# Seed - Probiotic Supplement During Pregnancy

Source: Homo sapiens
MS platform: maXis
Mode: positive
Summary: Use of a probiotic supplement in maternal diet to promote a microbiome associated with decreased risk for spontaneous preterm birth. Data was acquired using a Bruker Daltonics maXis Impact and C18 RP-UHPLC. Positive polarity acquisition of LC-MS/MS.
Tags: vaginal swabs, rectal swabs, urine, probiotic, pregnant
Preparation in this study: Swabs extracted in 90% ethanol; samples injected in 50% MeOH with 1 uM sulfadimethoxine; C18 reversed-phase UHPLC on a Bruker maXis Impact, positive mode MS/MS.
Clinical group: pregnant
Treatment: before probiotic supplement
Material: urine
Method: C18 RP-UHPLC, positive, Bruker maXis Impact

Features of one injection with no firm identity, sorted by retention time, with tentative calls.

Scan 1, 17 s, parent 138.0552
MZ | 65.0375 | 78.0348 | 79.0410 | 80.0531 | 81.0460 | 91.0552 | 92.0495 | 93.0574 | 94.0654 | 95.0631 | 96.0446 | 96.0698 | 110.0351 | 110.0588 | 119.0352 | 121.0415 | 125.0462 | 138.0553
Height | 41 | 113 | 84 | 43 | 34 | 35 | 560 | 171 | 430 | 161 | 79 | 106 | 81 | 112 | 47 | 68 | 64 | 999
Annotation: Composition C7H8NO2+; not identified further. This scan alone may not settle the call. (p = 0.97).
Assigned peaks: 138.0553 = C7H8NO2+ (precursor); 96.0446 = C5H6NO+ (C2H2O lost); 94.0654 = C6H8N+ (CO2 lost); 93.0574 = C6H7N+•; 92.0495 = C6H6N+ (CH2O2 lost); 79.0410 = C5H5N+•; 78.0348 = C5H4N+ (C2H4O2 lost)

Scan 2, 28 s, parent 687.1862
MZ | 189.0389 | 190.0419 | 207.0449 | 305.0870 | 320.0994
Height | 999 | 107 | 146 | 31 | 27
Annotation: Tentative formulas, best first: C39H28N4NaO7+ 0.09.

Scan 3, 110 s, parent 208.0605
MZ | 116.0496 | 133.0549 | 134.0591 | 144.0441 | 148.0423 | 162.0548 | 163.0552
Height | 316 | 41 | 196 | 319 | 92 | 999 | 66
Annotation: Best ion formula, uncertain: C10H10NO4+. This spectrum alone may not be enough to confirm it. (p = 0.77).
Assigned peaks: 162.0548 = C9H8NO2+ (CH2O2 lost); 144.0441 = C9H6NO+ (CH2O2 + H2O lost); 116.0496 = C8H6N+ (C2H4O4 lost)
Ranked candidates for C10H9NO4 [M+H]+: 2-(7-hydroxy-2-oxo-1,3-dihydroindol-3-yl)acetic acid, O=C(O)CC1C(=O)Nc2c(O)cccc21 (10%); 2-(6-hydroxy-2-oxo-1,3-dihydroindol-3-yl)acetic acid, O=C(O)CC1C(=O)Nc2cc(O)ccc21 (3%); something else (87%)
